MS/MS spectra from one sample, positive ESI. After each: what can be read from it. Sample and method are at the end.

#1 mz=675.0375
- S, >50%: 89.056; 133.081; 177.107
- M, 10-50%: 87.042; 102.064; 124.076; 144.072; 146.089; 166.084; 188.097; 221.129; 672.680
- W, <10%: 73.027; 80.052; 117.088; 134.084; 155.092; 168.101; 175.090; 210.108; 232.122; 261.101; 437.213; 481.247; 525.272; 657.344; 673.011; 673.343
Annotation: Low-mass fragments fit 102.064 C3H8N3O+, 87.042 C4H7O2+, 73.027 C3H5O2+. Observed at 305 s.

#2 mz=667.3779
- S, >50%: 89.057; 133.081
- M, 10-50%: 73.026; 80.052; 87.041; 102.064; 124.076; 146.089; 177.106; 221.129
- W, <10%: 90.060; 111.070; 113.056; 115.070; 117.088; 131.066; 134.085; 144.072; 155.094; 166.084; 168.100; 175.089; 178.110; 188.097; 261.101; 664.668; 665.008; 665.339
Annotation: Low-mass fragments fit 102.064 C3H8N3O+, 73.026 C3H5O2+. Observed at 304 s.

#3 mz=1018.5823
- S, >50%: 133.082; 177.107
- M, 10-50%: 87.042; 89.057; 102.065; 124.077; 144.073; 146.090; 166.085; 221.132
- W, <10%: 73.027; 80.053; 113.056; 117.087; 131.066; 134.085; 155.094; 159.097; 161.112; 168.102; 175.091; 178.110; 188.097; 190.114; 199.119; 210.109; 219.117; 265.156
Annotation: Low-mass fragments fit 124.077 C7H10NO+, 87.042 C4H7O2+. Observed at 335 s.

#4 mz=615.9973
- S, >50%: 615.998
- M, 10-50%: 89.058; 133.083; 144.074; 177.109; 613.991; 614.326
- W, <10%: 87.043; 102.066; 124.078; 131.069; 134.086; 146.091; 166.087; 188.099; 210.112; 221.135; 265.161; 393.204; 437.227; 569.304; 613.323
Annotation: Low-mass fragments fit 144.074 C5H10N3O2+, 89.058 C4H9O2+, 87.043 C4H7O2+. Commonly read as 89.058 (polyethylene glycol unit), though other structures fit. Observed at 299 s.

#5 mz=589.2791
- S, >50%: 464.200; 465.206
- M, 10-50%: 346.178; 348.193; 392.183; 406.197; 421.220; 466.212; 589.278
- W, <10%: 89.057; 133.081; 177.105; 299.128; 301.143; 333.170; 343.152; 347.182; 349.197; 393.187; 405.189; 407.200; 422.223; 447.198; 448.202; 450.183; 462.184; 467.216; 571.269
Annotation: Tentative formulas, best first: C28H46O11P+, score 0.36; C36H37N4O4+, score 0.15. Observed at 308 s.

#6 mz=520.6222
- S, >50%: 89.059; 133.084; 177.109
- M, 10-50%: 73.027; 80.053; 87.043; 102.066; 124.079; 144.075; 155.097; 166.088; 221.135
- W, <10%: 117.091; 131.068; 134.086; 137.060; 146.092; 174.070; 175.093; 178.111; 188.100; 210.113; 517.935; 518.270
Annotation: Low-mass fragments fit 89.059 C4H9O2+, 87.043 C4H7O2+, 73.027 C3H5O2+. Commonly read as 89.059 (polyethylene glycol unit), though other structures fit. Observed at 290 s.

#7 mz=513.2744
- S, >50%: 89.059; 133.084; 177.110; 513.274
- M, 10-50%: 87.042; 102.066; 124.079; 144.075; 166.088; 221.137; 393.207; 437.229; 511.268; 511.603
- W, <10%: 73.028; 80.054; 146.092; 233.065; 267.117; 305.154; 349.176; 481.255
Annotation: Low-mass fragments fit 89.059 C4H9O2+, 87.042 C4H7O2+, 73.028 C3H5O2+. Commonly read as 89.059 (polyethylene glycol unit), though other structures fit. Observed at 289 s.

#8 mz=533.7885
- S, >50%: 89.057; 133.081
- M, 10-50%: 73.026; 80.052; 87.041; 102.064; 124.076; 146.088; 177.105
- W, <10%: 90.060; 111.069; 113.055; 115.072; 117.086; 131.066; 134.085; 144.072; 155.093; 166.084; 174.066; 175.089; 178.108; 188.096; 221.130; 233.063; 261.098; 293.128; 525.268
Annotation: Low-mass fragments fit 102.064 C3H8N3O+, 73.026 C3H5O2+. Observed at 307 s.

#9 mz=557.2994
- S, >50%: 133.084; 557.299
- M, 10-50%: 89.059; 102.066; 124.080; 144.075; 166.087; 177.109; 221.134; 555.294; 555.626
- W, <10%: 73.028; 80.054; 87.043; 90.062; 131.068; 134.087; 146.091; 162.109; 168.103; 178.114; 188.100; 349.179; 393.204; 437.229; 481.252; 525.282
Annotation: Low-mass fragments fit 89.059 C4H9O2+, 87.043 C4H7O2+, 73.028 C3H5O2+. Commonly read as 89.059 (polyethylene glycol unit), though other structures fit. Observed at 294 s.

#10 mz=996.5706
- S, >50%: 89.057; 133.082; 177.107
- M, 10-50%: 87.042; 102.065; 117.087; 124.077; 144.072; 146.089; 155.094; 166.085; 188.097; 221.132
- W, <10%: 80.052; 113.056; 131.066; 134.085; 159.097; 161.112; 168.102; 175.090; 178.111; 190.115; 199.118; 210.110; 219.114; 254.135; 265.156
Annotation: Low-mass fragments fit 124.077 C7H10NO+, 87.042 C4H7O2+. Observed at 336 s.

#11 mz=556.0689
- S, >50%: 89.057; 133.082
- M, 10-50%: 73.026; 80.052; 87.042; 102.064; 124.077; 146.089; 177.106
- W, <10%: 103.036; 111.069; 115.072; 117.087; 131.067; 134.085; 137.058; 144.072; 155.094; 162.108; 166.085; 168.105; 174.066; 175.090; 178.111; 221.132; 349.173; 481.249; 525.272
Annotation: Low-mass fragments fit 124.077 C7H10NO+, 73.026 C3H5O2+. Observed at 309 s.

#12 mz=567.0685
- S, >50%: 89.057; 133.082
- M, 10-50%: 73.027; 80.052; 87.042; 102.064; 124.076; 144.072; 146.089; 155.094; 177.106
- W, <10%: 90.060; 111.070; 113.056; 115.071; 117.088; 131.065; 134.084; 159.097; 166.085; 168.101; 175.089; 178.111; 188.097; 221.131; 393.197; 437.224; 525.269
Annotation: Low-mass fragments fit 102.064 C3H8N3O+, 73.027 C3H5O2+. Observed at 310 s.

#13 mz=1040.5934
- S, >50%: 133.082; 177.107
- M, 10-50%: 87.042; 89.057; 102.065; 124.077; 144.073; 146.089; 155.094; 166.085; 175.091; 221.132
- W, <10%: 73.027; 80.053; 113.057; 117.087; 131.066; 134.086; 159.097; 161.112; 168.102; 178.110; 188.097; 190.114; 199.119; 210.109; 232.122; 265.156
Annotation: Low-mass fragments fit 124.077 C7H10NO+, 87.042 C4H7O2+. Observed at 335 s.

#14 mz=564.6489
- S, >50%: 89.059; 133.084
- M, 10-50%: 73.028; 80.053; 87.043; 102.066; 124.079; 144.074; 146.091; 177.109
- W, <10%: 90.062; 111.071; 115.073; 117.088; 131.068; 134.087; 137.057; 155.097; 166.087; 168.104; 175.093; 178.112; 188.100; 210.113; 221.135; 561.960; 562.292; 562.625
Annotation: Low-mass fragments fit 144.074 C5H10N3O2+, 89.059 C4H9O2+, 87.043 C4H7O2+, 73.028 C3H5O2+. Commonly read as 89.059 (polyethylene glycol unit), though other structures fit. Observed at 295 s.

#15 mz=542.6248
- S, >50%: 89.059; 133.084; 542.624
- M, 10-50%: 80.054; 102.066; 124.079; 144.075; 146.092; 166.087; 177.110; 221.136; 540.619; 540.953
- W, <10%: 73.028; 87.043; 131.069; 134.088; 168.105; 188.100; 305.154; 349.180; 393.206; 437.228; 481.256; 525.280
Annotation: Low-mass fragments fit 89.059 C4H9O2+, 87.043 C4H7O2+, 73.028 C3H5O2+. Commonly read as 89.059 (polyethylene glycol unit), though other structures fit. Observed at 292 s.

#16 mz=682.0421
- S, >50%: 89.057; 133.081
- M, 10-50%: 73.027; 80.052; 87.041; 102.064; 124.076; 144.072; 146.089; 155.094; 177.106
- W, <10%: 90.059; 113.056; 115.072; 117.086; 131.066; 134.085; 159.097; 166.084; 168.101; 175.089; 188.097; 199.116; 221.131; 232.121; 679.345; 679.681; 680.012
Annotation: Low-mass fragments fit 102.064 C3H8N3O+, 73.027 C3H5O2+. Observed at 305 s.

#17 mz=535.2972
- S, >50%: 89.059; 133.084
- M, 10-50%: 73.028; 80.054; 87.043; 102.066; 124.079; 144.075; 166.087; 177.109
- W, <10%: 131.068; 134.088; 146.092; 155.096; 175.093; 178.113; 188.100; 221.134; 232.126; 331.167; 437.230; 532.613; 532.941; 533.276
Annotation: Low-mass fragments fit 89.059 C4H9O2+, 87.043 C4H7O2+, 73.028 C3H5O2+. Commonly read as 89.059 (polyethylene glycol unit), though other structures fit. Observed at 292 s.

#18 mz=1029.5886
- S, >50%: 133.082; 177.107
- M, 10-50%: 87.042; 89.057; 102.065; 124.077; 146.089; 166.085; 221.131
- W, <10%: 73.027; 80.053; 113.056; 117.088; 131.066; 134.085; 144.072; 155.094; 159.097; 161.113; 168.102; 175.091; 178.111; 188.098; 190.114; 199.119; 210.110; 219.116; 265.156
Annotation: Low-mass fragments fit 124.077 C7H10NO+, 87.042 C4H7O2+. Observed at 335 s.

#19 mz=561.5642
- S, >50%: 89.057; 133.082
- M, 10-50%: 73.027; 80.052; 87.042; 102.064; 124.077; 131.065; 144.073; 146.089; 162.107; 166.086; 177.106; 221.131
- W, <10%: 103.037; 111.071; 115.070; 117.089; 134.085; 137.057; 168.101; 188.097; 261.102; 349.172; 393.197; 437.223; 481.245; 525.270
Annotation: Low-mass fragments fit 103.037 C4H7O3+, 73.027 C3H5O2+. Observed at 310 s.

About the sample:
Sample origin: Homo sapiens
Instrument: maXis
This injection: method: C18 RP-UHPLC, positive ESI, Bruker maXis Impact HD; material: feces (swab extract); extract: 90% ethanol, resuspended in 50% methanol
Title: feeding study
